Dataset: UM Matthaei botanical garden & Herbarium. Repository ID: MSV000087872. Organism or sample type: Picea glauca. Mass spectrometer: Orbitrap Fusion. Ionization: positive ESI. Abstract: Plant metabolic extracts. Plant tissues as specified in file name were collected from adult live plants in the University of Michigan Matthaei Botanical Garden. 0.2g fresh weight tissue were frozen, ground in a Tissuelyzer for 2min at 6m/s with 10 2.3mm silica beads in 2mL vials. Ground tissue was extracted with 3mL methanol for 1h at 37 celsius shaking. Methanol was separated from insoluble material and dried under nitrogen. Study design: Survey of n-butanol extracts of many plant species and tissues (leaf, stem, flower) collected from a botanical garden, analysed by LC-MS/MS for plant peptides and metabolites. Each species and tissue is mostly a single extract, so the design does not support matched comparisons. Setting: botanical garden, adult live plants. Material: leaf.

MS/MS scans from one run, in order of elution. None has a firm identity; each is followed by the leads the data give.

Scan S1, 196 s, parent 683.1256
# Other peaks (0-25%)
200.9841, 224.9845, 234.9899, 266.9942, 278.9952, 302.9950 [C5H12KO12+], 326.0081, 327.0158, 368.0187, 379.0327
# Main peaks (25-100%)
369.0262
Interpretation: Best ion formula, uncertain: C27H32KO18+. Another ion of the same compound would help confirm this.

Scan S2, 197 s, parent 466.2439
# Other peaks (0-25%)
98.0969 [C6H12N+], 155.0703 [C8H11O3+], 158.1541 [C9H20NO+], 304.1905
# Main peaks (25-100%)
140.1434 [C9H18N+], 147.0441 [C9H7O2+], 466.2438 [precursor]
Interpretation: Likely formula C24H35NO8 ([M+H]+, ion C24H36NO8+). Class: Organooxygen compounds.
Chance of each structure for C24H35NO8 [M+H]+: CC(CC1CCCCN1C)OC(=O)C=Cc1ccc(OC2OC(CO)C(O)C(O)C2O)cc1 (in silico) (14%) | none of these (86%)

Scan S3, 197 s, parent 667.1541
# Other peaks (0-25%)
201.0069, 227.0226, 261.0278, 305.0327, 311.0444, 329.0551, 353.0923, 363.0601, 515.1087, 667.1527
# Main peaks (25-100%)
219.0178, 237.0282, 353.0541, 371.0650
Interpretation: Best ion formula, uncertain: C29H31O18+. A better scan would help confirm this.

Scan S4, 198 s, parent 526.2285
# Other peaks (0-25%)
137.0598 [C8H9O2+], 149.0598, 151.0755 [C9H11O2+], 175.0755 [C11H11O2+], 271.0967 [C16H15O4+], 273.1123 [C16H17O4+]
# Main peaks (25-100%)
299.1279 [C18H19O4+], 317.1385 [C18H21O5+]
Interpretation: Tentatively 4,7'-Epoxy-3'-methoxy-4',5,9,9'-lignanetetrol 9'-glucoside, COc1cc(C2Oc3c(O)cc(CCCO)cc3C2COC2OC(CO)C(O)C(O)C2O)ccc1O or a related isomer (C25H32O11, [M+NH4]+). Class: 2-arylbenzofuran flavonoids.
Chance of each structure for C25H32O11 [M+NH4]+: 4,7'-Epoxy-3'-methoxy-4',5,9,9'-lignanetetrol 9'-glucoside, COc1cc(C2Oc3c(O)cc(CCCO)cc3C2COC2OC(CO)C(O)C(O)C2O)ccc1O (28%) | Massonianoside D, COc1cc(C2Oc3c(O)cc(CCCO)cc3C2CO)ccc1OC1OC(CO)C(O)C(O)C1O (4%) | none of these (68%)

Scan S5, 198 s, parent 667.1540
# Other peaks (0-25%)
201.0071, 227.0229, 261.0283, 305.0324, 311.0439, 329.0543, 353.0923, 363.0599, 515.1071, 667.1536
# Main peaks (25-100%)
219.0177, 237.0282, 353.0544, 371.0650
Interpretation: Best ion formula, uncertain: C29H31O18+. A better scan would help confirm this.

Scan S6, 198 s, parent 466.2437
# Other peaks (0-25%)
98.0969 [C6H12N+], 158.1541 [C9H20NO+], 304.1906
# Main peaks (25-100%)
140.1435 [C9H18N+], 147.0441 [C9H7O2+], 466.2442 [precursor]
Interpretation: Likely formula C24H35NO8 ([M+H]+, ion C24H36NO8+). Class: Organooxygen compounds.
Chance of each structure for C24H35NO8 [M+H]+: CC(CC1CCCCN1C)OC(=O)C=Cc1ccc(OC2OC(CO)C(O)C(O)C2O)cc1 (in silico) (14%) | none of these (86%)

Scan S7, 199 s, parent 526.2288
# Other peaks (0-25%)
137.0598 [C8H9O2+], 151.0755 [C9H11O2+], 175.0755 [C11H11O2+], 271.0965 [C16H15O4+], 273.1121 [C16H17O4+]
# Main peaks (25-100%)
299.1279 [C18H19O4+], 317.1385 [C18H21O5+]
Interpretation: Tentatively 4,7'-Epoxy-3'-methoxy-4',5,9,9'-lignanetetrol 9'-glucoside, COc1cc(C2Oc3c(O)cc(CCCO)cc3C2COC2OC(CO)C(O)C(O)C2O)ccc1O or a related isomer (C25H32O11, [M+NH4]+).
Chance of each structure for C25H32O11 [M+NH4]+: 4,7'-Epoxy-3'-methoxy-4',5,9,9'-lignanetetrol 9'-glucoside, COc1cc(C2Oc3c(O)cc(CCCO)cc3C2COC2OC(CO)C(O)C(O)C2O)ccc1O (28%) | Massonianoside D, COc1cc(C2Oc3c(O)cc(CCCO)cc3C2CO)ccc1OC1OC(CO)C(O)C(O)C1O (4%) | none of these (68%)

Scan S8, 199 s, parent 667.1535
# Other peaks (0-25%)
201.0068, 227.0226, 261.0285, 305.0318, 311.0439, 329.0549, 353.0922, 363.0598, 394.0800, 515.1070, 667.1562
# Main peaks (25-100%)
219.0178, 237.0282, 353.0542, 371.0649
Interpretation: Best ion formula, uncertain: C29H31O18+. A better scan would help confirm this.

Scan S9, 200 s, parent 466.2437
# Other peaks (0-25%)
98.0969 [C6H12N+], 158.1541 [C9H20NO+], 304.1908
# Main peaks (25-100%)
140.1435 [C9H18N+], 147.0441 [C9H7O2+], 466.2440 [precursor]
Interpretation: Likely formula C24H35NO8 ([M+H]+, ion C24H36NO8+). Class: Organooxygen compounds.
Chance of each structure for C24H35NO8 [M+H]+: CC(CC1CCCCN1C)OC(=O)C=Cc1ccc(OC2OC(CO)C(O)C(O)C2O)cc1 (in silico) (14%) | none of these (86%)

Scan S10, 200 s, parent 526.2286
# Other peaks (0-25%)
137.0598 [C8H9O2+], 149.0597, 151.0755 [C9H11O2+], 175.0756 [C11H11O2+], 271.0964 [C16H15O4+], 273.1121 [C16H17O4+]
# Main peaks (25-100%)
299.1280 [C18H19O4+], 317.1385 [C18H21O5+]
Interpretation: Tentatively 4,7'-Epoxy-3'-methoxy-4',5,9,9'-lignanetetrol 9'-glucoside, COc1cc(C2Oc3c(O)cc(CCCO)cc3C2COC2OC(CO)C(O)C(O)C2O)ccc1O or a related isomer (C25H32O11, [M+NH4]+).
Chance of each structure for C25H32O11 [M+NH4]+: 4,7'-Epoxy-3'-methoxy-4',5,9,9'-lignanetetrol 9'-glucoside, COc1cc(C2Oc3c(O)cc(CCCO)cc3C2COC2OC(CO)C(O)C(O)C2O)ccc1O (28%) | Massonianoside D, COc1cc(C2Oc3c(O)cc(CCCO)cc3C2CO)ccc1OC1OC(CO)C(O)C(O)C1O (4%) | none of these (68%)

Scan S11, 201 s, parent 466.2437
# Other peaks (0-25%)
98.0969 [C6H12N+], 158.1540 [C9H20NO+], 304.1907 [C18H26NO3+]
# Main peaks (25-100%)
140.1434 [C9H18N+], 147.0441 [C9H7O2+], 466.2437 [precursor]
Interpretation: Likely formula C24H35NO8 ([M+H]+, ion C24H36NO8+). Class: Organooxygen compounds.
Chance of each structure for C24H35NO8 [M+H]+: CC(CC1CCCCN1C)OC(=O)C=Cc1ccc(OC2OC(CO)C(O)C(O)C2O)cc1 (in silico) (14%) | none of these (86%)

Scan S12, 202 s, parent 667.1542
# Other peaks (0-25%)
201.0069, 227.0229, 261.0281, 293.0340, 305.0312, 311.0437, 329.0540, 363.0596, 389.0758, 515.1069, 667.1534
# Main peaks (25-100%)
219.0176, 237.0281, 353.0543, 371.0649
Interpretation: Best ion formula, uncertain: C29H31O18+. A better scan would help confirm this.

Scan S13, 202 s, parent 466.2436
# Other peaks (0-25%)
98.0969 [C6H12N+], 158.1541 [C9H20NO+], 304.1912
# Main peaks (25-100%)
140.1435 [C9H18N+], 147.0441 [C9H7O2+], 466.2439 [precursor]
Interpretation: Likely formula C24H35NO8 ([M+H]+, ion C24H36NO8+).
Chance of each structure for C24H35NO8 [M+H]+: CC(CC1CCCCN1C)OC(=O)C=Cc1ccc(OC2OC(CO)C(O)C(O)C2O)cc1 (in silico) (14%) | none of these (86%)

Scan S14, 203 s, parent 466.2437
# Other peaks (0-25%)
98.0969 [C6H12N+], 158.1540 [C9H20NO+], 304.1910
# Main peaks (25-100%)
140.1435 [C9H18N+], 147.0442 [C9H7O2+], 466.2439 [precursor]
Interpretation: Likely formula C24H35NO8 ([M+H]+, ion C24H36NO8+). Class: Organooxygen compounds.
Chance of each structure for C24H35NO8 [M+H]+: CC(CC1CCCCN1C)OC(=O)C=Cc1ccc(OC2OC(CO)C(O)C(O)C2O)cc1 (in silico) (14%) | none of these (86%)

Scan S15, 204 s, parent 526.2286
# Other peaks (0-25%)
137.0598 [C8H9O2+], 151.0755 [C9H11O2+], 175.0755 [C11H11O2+], 271.0968 [C16H15O4+], 273.1124 [C16H17O4+]
# Main peaks (25-100%)
299.1281 [C18H19O4+], 317.1386 [C18H21O5+]
Interpretation: Tentatively 4,7'-Epoxy-3'-methoxy-4',5,9,9'-lignanetetrol 9'-glucoside, COc1cc(C2Oc3c(O)cc(CCCO)cc3C2COC2OC(CO)C(O)C(O)C2O)ccc1O or a related isomer (C25H32O11, [M+NH4]+). Class: 2-arylbenzofuran flavonoids.
Chance of each structure for C25H32O11 [M+NH4]+: 4,7'-Epoxy-3'-methoxy-4',5,9,9'-lignanetetrol 9'-glucoside, COc1cc(C2Oc3c(O)cc(CCCO)cc3C2COC2OC(CO)C(O)C(O)C2O)ccc1O (28%) | Massonianoside D, COc1cc(C2Oc3c(O)cc(CCCO)cc3C2CO)ccc1OC1OC(CO)C(O)C(O)C1O (4%) | none of these (68%)

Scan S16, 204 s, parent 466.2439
# Other peaks (0-25%)
98.0969 [C6H12N+], 158.1541 [C9H20NO+], 304.1906
# Main peaks (25-100%)
140.1435 [C9H18N+], 147.0442 [C9H7O2+], 466.2439 [precursor]
Interpretation: Likely formula C24H35NO8 ([M+H]+, ion C24H36NO8+). Class: Organooxygen compounds.
Chance of each structure for C24H35NO8 [M+H]+: CC(CC1CCCCN1C)OC(=O)C=Cc1ccc(OC2OC(CO)C(O)C(O)C2O)cc1 (in silico) (14%) | none of these (86%)
